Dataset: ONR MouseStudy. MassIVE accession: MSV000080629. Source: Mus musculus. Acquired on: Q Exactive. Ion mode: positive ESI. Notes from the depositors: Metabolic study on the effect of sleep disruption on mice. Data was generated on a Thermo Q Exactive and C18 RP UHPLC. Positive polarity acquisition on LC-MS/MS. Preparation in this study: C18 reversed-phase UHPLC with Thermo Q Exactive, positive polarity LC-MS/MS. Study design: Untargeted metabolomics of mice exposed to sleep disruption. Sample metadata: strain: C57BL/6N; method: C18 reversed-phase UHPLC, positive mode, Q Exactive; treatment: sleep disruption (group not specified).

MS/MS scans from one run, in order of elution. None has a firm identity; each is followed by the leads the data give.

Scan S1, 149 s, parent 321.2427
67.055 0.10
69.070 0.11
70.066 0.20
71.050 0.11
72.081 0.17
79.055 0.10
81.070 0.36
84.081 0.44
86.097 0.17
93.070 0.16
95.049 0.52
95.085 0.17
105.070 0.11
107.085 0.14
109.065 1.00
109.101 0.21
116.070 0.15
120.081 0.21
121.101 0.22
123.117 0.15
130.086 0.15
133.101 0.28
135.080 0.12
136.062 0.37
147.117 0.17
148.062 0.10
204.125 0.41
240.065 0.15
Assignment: Fragments with one fitting formula: 147.117 C11H15+, 133.101 C10H13+, 123.117 C9H15+, 120.081 C8H10N+, 116.070 C5H10NO2+, 109.101 C8H13+, 107.085 C8H11+, 105.070 C8H9+, 95.085 C7H11+, 93.070 C7H9+, 86.097 C5H12N+, 84.081 C5H10N+, 81.070 C6H9+, 79.055 C6H7+, 72.081 C4H10N+, 71.050 C4H7O+, 70.066 C4H8N+, 69.070 C5H9+, 67.055 C5H7+. Often a marker: 120.081 (phenylalanine immonium), 86.097 (leucine or isoleucine immonium), 84.081 (lysine or pipecolate immonium); isomers are possible.

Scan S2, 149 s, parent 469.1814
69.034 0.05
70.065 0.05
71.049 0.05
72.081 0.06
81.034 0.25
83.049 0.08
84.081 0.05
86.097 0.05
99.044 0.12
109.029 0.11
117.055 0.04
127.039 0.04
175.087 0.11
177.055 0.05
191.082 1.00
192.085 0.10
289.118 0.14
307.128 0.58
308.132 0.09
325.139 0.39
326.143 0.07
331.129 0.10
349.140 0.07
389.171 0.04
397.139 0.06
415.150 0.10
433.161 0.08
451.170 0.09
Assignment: Best ion formula, uncertain: C21H29N2O10+.
Peak assignments: 451.170: C21H27N2O9+ loss of H2O; 433.161: C21H25N2O8+ loss of 2 H2O; 415.150: C21H23N2O7+ loss of 3 H2O; 397.139: C21H21N2O6+ loss of H8O4; 349.140: C17H21N2O6+; 331.129: C17H19N2O5+; 325.139: C15H21N2O6+; 307.128: C15H19N2O5+; 289.118: C15H17N2O4+; 191.082: C10H11N2O2+; 177.055: C10H9O3+; 175.087: C10H11N2O+; 127.039: C6H7O3+; 117.055: C5H9O3+; 109.029: C6H5O2+; 99.044: C5H7O2+; 86.097: C5H12N+; 84.081: C5H10N+; 83.049: C5H7O+; 81.034: C5H5O+; 72.081: C4H10N+; 71.049: C4H7O+; 70.065: C4H8N+; 69.034: C4H5O+

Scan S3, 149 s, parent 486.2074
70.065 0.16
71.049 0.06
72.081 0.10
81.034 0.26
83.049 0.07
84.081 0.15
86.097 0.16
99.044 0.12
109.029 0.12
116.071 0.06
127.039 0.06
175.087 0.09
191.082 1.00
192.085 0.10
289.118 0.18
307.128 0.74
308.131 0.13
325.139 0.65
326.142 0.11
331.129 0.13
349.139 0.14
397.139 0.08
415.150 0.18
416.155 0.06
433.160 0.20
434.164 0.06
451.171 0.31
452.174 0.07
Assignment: Ion C21H32N3O10+, likely [M+NH4]+ of C21H28N2O10; structure open.
Peak assignments: 451.171: C21H27N2O9+ loss of H2O + NH3; 433.160: C21H25N2O8+ loss of 2 H2O + NH3; 415.150: C21H23N2O7+ loss of H9NO3; 397.139: C21H21N2O6+ loss of H11NO4; 349.139: C17H21N2O6+; 325.139: C15H21N2O6+; 307.128: C15H19N2O5+; 289.118: C15H17N2O4+; 191.082: C10H11N2O2+; 175.087: C10H11N2O+; 127.039: C6H7O3+; 116.071: C5H10NO2+; 109.029: C6H5O2+; 99.044: C5H7O2+; 86.097: C5H12N+; 84.081: C5H10N+; 83.049: C5H7O+; 81.034: C5H5O+; 72.081: C4H10N+; 71.049: C4H7O+; 70.065: C4H8N+

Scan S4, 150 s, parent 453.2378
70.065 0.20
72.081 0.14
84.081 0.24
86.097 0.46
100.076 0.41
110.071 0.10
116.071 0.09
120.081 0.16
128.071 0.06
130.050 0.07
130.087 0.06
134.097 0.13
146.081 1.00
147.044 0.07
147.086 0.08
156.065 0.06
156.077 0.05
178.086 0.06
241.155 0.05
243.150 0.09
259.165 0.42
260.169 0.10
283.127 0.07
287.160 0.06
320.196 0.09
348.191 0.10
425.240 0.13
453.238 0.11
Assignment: Fragments with one fitting formula: 146.081 C6H12NO3+, 134.097 C9H12N+, 130.050 C5H8NO3+, 120.081 C8H10N+, 116.071 C5H10NO2+, 86.097 C5H12N+, 84.081 C5H10N+, 72.081 C4H10N+, 70.065 C4H8N+. Often a marker: 120.081 (phenylalanine immonium), 86.097 (leucine or isoleucine immonium), 84.081 (lysine or pipecolate immonium); isomers are possible.

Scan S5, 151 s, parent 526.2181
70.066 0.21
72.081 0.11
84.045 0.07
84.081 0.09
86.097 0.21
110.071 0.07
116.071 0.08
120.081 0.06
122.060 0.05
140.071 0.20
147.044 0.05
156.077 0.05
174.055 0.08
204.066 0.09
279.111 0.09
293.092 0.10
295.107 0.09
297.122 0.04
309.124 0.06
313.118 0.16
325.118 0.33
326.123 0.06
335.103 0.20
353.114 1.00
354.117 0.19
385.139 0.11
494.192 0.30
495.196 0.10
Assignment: Best ion formula, uncertain: C27H32N3O8+.
Peak assignments: 494.192: C26H28N3O7+ loss of CH4O; 385.139: C20H21N2O6+; 353.114: C19H17N2O5+; 335.103: C19H15N2O4+; 325.118: C18H17N2O4+; 313.118: C17H17N2O4+; 309.124: C18H17N2O3+; 297.122: C17H17N2O3+; 295.107: C17H15N2O3+; 293.092: C17H13N2O3+; 279.111: C17H15N2O2+; 204.066: C11H10NO3+; 174.055: C10H8NO2+; 156.077: C6H10N3O2+; 147.044: C9H7O2+; 140.071: C7H10NO2+; 122.060: C7H8NO+; 120.081: C8H10N+; 116.071: C5H10NO2+; 110.071: C5H8N3+; 86.097: C5H12N+; 84.081: C5H10N+; 84.045: C4H6NO+; 72.081: C4H10N+; 70.066: C4H8N+

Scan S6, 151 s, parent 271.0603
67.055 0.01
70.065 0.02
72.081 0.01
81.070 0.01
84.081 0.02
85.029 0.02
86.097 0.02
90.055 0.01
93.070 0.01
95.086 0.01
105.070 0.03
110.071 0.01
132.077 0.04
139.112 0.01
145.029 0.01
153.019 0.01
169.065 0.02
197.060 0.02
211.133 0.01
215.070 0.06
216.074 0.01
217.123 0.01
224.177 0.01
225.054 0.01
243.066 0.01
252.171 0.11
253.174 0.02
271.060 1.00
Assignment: Neutral losses: CH2O2 to 225.054, C2H2O3 to 197.060. Fragments with one fitting formula: 90.055 C3H8NO2+, 86.097 C5H12N+, 85.029 C4H5O2+, 84.081 C5H10N+, 72.081 C4H10N+, 70.065 C4H8N+, 67.055 C5H7+. Often a marker: 84.081 (lysine or pipecolate immonium), 70.065 (proline immonium); isomers are possible.

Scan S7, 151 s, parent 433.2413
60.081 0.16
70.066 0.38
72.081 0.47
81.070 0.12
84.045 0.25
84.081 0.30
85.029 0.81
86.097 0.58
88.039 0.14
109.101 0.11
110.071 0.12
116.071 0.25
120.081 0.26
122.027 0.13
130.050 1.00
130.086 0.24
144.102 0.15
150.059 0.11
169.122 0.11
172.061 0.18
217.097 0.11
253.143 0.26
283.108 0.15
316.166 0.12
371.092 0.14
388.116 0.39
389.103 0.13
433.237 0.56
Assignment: Fragments with one fitting formula: 130.050 C5H8NO3+, 120.081 C8H10N+, 116.071 C5H10NO2+, 109.101 C8H13+, 88.039 C3H6NO2+, 86.097 C5H12N+, 85.029 C4H5O2+, 84.081 C5H10N+, 84.045 C4H6NO+, 81.070 C6H9+, 72.081 C4H10N+, 70.066 C4H8N+, 60.081 C3H10N+. Often a marker: 120.081 (phenylalanine immonium), 86.097 (leucine or isoleucine immonium), 85.029 (the acylcarnitine marker); isomers are possible.

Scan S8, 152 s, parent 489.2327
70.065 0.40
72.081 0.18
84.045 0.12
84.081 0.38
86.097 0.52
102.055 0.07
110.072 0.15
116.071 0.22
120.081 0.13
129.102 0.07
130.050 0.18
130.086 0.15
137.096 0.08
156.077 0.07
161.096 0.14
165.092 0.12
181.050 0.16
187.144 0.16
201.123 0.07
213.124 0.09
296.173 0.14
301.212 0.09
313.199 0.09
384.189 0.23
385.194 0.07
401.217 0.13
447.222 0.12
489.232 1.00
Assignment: Neutral losses: C2H2O to 447.222, C6H8O6 to 313.199. Fragments with one fitting formula: 130.050 C5H8NO3+, 120.081 C8H10N+, 116.071 C5H10NO2+, 102.055 C4H8NO2+, 86.097 C5H12N+, 84.081 C5H10N+, 84.045 C4H6NO+, 72.081 C4H10N+, 70.065 C4H8N+. Often a marker: 120.081 (phenylalanine immonium), 86.097 (leucine or isoleucine immonium), 84.081 (lysine or pipecolate immonium); isomers are possible.

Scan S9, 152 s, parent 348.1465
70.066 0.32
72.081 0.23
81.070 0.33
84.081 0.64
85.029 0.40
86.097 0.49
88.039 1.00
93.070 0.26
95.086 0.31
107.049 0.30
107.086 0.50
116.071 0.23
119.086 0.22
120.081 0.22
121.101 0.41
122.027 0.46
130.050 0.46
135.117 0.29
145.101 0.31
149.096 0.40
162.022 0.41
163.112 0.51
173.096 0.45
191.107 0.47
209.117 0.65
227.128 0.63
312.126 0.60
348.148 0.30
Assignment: Best ion formula, uncertain: C18H22NO6+. This scan alone may not settle the call.
Peak assignments: 348.148: C18H22NO6+ precursor; 227.128: C12H19O4+; 209.117: C12H17O3+; 191.107: C12H15O2+; 173.096: C12H13O+; 163.112: C11H15O+; 149.096: C10H13O+; 145.101: C11H13+; 135.117: C10H15+; 119.086: C9H11+; 107.086: C8H11+; 107.049: C7H7O+; 95.086: C7H11+; 93.070: C7H9+; 85.029: C4H5O2+; 81.070: C6H9+

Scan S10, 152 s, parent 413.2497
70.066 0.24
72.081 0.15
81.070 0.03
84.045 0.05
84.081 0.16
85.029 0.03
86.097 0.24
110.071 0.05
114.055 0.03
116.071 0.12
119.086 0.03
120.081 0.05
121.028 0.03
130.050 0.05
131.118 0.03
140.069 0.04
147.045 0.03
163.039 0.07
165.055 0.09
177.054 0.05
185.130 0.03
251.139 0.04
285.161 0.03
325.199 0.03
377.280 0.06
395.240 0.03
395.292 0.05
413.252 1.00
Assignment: Neutral losses: H2O to 395.240. Fragments with one fitting formula: 130.050 C5H8NO3+, 120.081 C8H10N+, 119.086 C9H11+, 116.071 C5H10NO2+, 114.055 C5H8NO2+, 86.097 C5H12N+, 85.029 C4H5O2+, 84.081 C5H10N+, 84.045 C4H6NO+, 81.070 C6H9+, 72.081 C4H10N+, 70.066 C4H8N+. Often a marker: 120.081 (phenylalanine immonium), 86.097 (leucine or isoleucine immonium), 84.081 (lysine or pipecolate immonium); isomers are possible.

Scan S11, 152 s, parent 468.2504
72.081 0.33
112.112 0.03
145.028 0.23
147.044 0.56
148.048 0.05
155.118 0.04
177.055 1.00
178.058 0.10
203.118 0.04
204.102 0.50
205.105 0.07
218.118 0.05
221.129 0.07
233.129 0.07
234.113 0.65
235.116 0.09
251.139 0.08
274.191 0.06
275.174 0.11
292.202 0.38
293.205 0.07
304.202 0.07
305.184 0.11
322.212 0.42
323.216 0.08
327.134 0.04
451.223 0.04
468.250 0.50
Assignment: Tentatively COc1cc(C=CC(=O)NCCCCNCCCNC(=O)C=Cc2ccc(O)cc2)ccc1O or a related isomer (C26H33N3O5, [M+H]+).
Peak assignments: 468.250: C26H34N3O5+ precursor; 451.223: C26H31N2O5+ loss of NH3; 327.134: C18H19N2O4+; 322.212: C17H28N3O3+; 305.184: C17H25N2O3+; 304.202: C17H26N3O2+; 292.202: C16H26N3O2+; 275.174: C16H23N2O2+; 274.191: C16H24N3O+; 251.139: C13H19N2O3+; 234.113: C13H16NO3+; 233.129: C13H17N2O2+; 221.129: C12H17N2O2+; 218.118: C13H16NO2+; 204.102: C12H14NO2+; 203.118: C12H15N2O+; 177.055: C10H9O3+; 147.044: C9H7O2+; 145.028: C9H5O2+; 72.081: C4H10N+
Candidates for C26H33N3O5 [M+H]+, with the chance of each: 0.04 COc1cc(C=CC(=O)NCCCCNCCCNC(=O)C=Cc2ccc(O)cc2)ccc1O; 0.04 COc1cc(C=CC(=O)NCCCN(CCCCN)C(=O)C=Cc2ccc(O)cc2)ccc1O; 0.03 COc1cc(C=CC(=O)NCCCNCCCCNC(=O)C=Cc2ccc(O)cc2)ccc1O; 0.03 COc1cc(C=CC(=O)N(CCCCN)CCCNC(=O)C=Cc2ccc(O)cc2)ccc1O; 0.86 not listed

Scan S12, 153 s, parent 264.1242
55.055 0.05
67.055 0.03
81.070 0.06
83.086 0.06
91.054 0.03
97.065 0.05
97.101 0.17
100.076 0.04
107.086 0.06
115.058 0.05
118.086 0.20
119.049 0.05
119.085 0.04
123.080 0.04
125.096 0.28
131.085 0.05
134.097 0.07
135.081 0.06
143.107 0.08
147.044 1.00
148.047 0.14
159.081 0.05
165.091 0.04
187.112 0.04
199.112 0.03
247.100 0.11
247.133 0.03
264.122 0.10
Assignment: Best ion formula, uncertain: C14H18NO4+. This scan alone may not settle the call.
Peak assignments: 264.122: C14H18NO4+ precursor; 159.081: C11H11O+; 147.044: C9H7O2+; 143.107: C8H15O2+; 135.081: C9H11O+; 134.097: C9H12N+; 131.085: C10H11+; 125.096: C8H13O+; 123.080: C8H11O+; 119.085: C9H11+; 119.049: C8H7O+; 118.086: C5H12NO2+; 107.086: C8H11+; 97.101: C7H13+; 97.065: C6H9O+; 83.086: C6H11+; 81.070: C6H9+; 55.055: C4H7+
Candidates for C14H17NO4 [M+H]+, with the chance of each: 0.15 CN(CCCC(=O)O)C(=O)C=Cc1ccc(O)cc1; 0.85 not listed

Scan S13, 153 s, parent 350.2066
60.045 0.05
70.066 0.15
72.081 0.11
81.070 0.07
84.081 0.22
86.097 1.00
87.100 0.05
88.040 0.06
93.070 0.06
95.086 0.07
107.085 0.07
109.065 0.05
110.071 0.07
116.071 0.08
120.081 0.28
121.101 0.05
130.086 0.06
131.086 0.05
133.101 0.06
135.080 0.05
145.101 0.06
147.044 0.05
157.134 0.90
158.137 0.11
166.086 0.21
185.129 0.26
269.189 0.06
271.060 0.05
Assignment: Ion C18H28N3O4+, likely [M+H]+ of C18H27N3O4; structure open. Class: Polypeptides.
Peak assignments: 185.129: C9H17N2O2+; 166.086: C9H12NO2+; 157.134: C8H17N2O+; 147.044: C9H7O2+; 145.101: C11H13+; 135.080: C9H11O+; 133.101: C10H13+; 131.086: C10H11+; 130.086: C6H12NO2+; 120.081: C8H10N+; 116.071: C5H10NO2+; 110.071: C5H8N3+; 109.065: C7H9O+; 107.085: C8H11+; 95.086: C7H11+; 93.070: C7H9+; 88.040: C3H6NO2+; 86.097: C5H12N+; 84.081: C5H10N+; 81.070: C6H9+; 72.081: C4H10N+; 70.066: C4H8N+; 60.045: C2H6NO+
Candidates for C18H27N3O4 [M+H]+, with the chance of each: 0.08 Ala-Ile-Phe, CCC(C)C(NC(=O)C(C)N)C(=O)NC(Cc1ccccc1)C(=O)O; 0.05 Leu-Ala-Phe, CC(C)CC(N)C(=O)NC(C)C(=O)NC(Cc1ccccc1)C(=O)O; 0.87 not listed

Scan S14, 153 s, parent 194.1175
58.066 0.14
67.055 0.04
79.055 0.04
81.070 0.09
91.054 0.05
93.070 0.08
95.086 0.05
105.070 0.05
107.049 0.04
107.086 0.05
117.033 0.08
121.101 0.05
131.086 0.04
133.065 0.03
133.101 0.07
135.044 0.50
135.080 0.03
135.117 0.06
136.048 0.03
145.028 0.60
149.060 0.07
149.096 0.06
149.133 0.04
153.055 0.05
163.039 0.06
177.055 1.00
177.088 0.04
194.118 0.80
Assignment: Best ion formula, uncertain: C11H16NO2+. Some main peaks are unassigned, so the spectrum may be mixed.

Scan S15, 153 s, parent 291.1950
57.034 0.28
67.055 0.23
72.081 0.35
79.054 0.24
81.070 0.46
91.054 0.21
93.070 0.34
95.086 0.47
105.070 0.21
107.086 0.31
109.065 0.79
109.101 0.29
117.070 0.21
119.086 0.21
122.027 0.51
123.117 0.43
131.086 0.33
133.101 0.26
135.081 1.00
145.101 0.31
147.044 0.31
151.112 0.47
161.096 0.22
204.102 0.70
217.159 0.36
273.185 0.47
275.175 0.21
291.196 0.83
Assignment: Neutral losses: H2O to 273.185. Fragments with one fitting formula: 145.101 C11H13+, 133.101 C10H13+, 131.086 C10H11+, 123.117 C9H15+, 119.086 C9H11+, 117.070 C9H9+, 109.101 C8H13+, 107.086 C8H11+, 105.070 C8H9+, 95.086 C7H11+, 93.070 C7H9+, 91.054 C7H7+, 81.070 C6H9+, 79.054 C6H7+, 72.081 C4H10N+, 67.055 C5H7+, 57.034 C3H5O+. Often a marker: 91.054 (benzyl or tropylium); isomers are possible.

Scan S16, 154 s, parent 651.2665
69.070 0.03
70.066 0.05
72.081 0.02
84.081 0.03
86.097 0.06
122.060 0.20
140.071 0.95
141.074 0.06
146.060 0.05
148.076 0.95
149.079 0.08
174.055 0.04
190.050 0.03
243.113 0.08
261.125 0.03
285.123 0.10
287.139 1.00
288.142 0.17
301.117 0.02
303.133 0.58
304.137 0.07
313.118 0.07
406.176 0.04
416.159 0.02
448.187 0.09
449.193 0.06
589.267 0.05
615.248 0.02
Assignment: Ion C33H39N4O10+, likely [M+H]+ of C33H38N4O10; structure open.
Peak assignments: 589.267: C32H37N4O7+ loss of CH2O3; 448.187: C25H26N3O5+; 406.176: C23H24N3O4+; 313.118: C17H17N2O4+; 303.133: C16H19N2O4+; 287.139: C16H19N2O3+; 285.123: C16H17N2O3+; 243.113: C14H15N2O2+; 174.055: C10H8NO2+; 148.076: C9H10NO+; 146.060: C9H8NO+; 140.071: C7H10NO2+; 122.060: C7H8NO+; 86.097: C5H12N+; 70.066: C4H8N+

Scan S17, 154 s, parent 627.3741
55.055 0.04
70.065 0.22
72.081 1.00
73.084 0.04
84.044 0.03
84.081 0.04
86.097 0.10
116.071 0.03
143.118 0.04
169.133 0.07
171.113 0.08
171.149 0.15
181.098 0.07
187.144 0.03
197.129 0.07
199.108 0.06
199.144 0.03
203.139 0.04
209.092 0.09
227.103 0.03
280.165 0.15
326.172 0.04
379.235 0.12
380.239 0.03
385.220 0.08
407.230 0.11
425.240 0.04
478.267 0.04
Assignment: Ion C29H51N6O9+, likely [M+H]+ of C29H50N6O9; structure open.
Peak assignments: 478.267: C23H36N5O6+; 280.165: C14H22N3O3+; 209.092: C10H13N2O3+; 203.139: C9H19N2O3+; 199.108: C9H15N2O3+; 197.129: C10H17N2O2+; 181.098: C9H13N2O2+; 171.149: C9H19N2O+; 171.113: C8H15N2O2+; 169.133: C9H17N2O+; 86.097: C5H12N+; 84.081: C5H10N+; 72.081: C4H10N+; 70.065: C4H8N+; 55.055: C4H7+
Candidates for C29H50N6O9 [M+H]+, with the chance of each: 0.12 CC(C)CC(NC(=O)C(C)NC(=O)C(NC(=O)C(NC(=O)C1CCCN1C(=O)C(N)CCC(=O)O)C(C)C)C(C)C)C(=O)O (in silico); 0.88 not listed

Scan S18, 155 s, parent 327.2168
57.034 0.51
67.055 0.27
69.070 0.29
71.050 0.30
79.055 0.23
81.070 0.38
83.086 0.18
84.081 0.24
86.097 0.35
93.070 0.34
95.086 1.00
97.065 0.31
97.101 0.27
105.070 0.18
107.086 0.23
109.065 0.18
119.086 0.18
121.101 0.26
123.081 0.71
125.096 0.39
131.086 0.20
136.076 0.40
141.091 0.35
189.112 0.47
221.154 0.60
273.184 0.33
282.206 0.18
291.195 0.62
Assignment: Neutral losses: 2 H2O to 291.195, 3 H2O to 273.184. Fragments with one fitting formula: 119.086 C9H11+, 107.086 C8H11+, 105.070 C8H9+, 97.101 C7H13+, 95.086 C7H11+, 93.070 C7H9+, 86.097 C5H12N+, 84.081 C5H10N+, 83.086 C6H11+, 81.070 C6H9+, 79.055 C6H7+, 71.050 C4H7O+, 69.070 C5H9+, 67.055 C5H7+, 57.034 C3H5O+. Often a marker: 86.097 (leucine or isoleucine immonium), 84.081 (lysine or pipecolate immonium); isomers are possible.

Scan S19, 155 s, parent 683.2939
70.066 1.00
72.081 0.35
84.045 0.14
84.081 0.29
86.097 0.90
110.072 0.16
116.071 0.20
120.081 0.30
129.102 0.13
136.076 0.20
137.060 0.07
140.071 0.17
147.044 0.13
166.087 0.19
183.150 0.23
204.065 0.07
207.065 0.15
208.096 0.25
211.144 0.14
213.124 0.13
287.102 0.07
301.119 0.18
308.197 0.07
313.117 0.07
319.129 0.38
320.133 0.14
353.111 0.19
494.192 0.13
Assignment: Fragments with one fitting formula: 136.076 C8H10NO+, 120.081 C8H10N+, 116.071 C5H10NO2+, 86.097 C5H12N+, 84.081 C5H10N+, 84.045 C4H6NO+, 72.081 C4H10N+, 70.066 C4H8N+. Often a marker: 136.076 (tyrosine immonium), 120.081 (phenylalanine immonium), 86.097 (leucine or isoleucine immonium); isomers are possible.
